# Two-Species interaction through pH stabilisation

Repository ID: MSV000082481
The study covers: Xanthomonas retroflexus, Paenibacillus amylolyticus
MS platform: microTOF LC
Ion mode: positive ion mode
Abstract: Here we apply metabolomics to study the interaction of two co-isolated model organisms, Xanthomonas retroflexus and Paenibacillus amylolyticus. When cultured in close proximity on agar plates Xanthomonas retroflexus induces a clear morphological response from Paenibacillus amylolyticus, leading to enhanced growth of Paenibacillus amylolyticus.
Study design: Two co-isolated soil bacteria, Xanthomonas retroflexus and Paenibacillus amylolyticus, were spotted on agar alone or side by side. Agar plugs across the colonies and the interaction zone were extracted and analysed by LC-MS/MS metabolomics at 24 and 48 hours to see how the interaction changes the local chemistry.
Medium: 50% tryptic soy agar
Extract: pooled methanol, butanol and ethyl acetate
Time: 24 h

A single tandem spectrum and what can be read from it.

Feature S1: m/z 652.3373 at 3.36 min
126.058 12
136.078 74 C8H10NO+
137.081 10
183.151 93 C10H19N2O+
184.153 20
211.146 308 C11H19N2O2+
212.149 43
226.125 12
229.155 21
233.131 96
234.135 18
261.127 86
262.130 13
279.136 1000
280.140 141
281.138 11
305.147 10
326.206 13
356.198 34
374.211 82
375.209 18
442.196 69
443.201 17
471.261 20
539.247 23
540.255 12
652.336 16 C34H46N5O8+ (precursor)
Result: Likely formula C34H45N5O8 ([M+H]+, ion C34H46N5O8+). A better scan would help confirm this. Confidence 0.80.
Candidates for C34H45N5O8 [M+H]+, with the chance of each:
- 17% CC(C)CC(N)C(=O)N1CCCC1C(=O)NC(Cc1ccc(O)cc1)C(=O)N1CCCC1C(=O)NC(Cc1ccc(O)cc1)C(=O)O
- 3% CCC(C)C(N)C(=O)N1CCCC1C(=O)NC(Cc1ccc(O)cc1)C(=O)N1CCCC1C(=O)NC(Cc1ccc(O)cc1)C(=O)O (in silico)
- 80% none of these
